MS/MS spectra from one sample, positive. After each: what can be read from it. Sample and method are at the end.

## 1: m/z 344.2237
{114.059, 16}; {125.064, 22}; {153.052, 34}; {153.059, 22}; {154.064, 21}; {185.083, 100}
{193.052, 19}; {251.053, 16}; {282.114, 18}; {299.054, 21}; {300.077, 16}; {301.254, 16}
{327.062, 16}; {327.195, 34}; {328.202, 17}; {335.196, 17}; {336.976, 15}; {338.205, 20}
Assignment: Ion formula probably C21H30NO3+. Much of the strong signal is not assigned to this ion. tR 2.2 min.

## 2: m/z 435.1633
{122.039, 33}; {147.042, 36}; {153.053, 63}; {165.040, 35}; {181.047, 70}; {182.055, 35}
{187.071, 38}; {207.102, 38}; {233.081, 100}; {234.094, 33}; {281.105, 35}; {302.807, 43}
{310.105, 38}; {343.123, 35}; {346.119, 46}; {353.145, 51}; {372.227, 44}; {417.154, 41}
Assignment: Ion formula probably C22H27O9+. Much of the strong signal is not assigned to this ion. tR 2.9 min.

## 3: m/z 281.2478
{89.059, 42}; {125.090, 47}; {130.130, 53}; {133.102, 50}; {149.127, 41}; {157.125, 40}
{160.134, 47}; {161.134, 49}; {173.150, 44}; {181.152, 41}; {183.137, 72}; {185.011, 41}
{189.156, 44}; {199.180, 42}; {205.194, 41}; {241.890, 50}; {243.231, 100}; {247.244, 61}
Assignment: Ion formula probably C18H33O2+. Much of the strong signal is not assigned to this ion. tR 7.6 min.

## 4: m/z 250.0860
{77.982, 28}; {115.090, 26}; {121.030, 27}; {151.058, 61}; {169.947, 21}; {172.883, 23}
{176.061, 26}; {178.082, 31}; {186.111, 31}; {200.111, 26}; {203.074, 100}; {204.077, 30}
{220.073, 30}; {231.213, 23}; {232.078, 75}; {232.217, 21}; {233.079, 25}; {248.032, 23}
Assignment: Ion formula probably C16H12NO2+. Much of the strong signal is not assigned to this ion. tR 7.6 min.

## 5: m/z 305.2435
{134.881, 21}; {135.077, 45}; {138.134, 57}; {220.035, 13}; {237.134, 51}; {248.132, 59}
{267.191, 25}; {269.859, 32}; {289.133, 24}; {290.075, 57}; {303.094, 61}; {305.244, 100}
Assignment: Ion formula probably C18H34NaO2+. Another ion of the same compound would help confirm this. tR 8.0 min.

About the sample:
Organism or sample type: Homo sapiens
Acquired on: maXis
Sample metadata: method: electrospray ionization (positive), C18 reverse phase, maXis Impact; extract: ethanol-water (1:1); clinical group: healthy; material: skin swab
Project: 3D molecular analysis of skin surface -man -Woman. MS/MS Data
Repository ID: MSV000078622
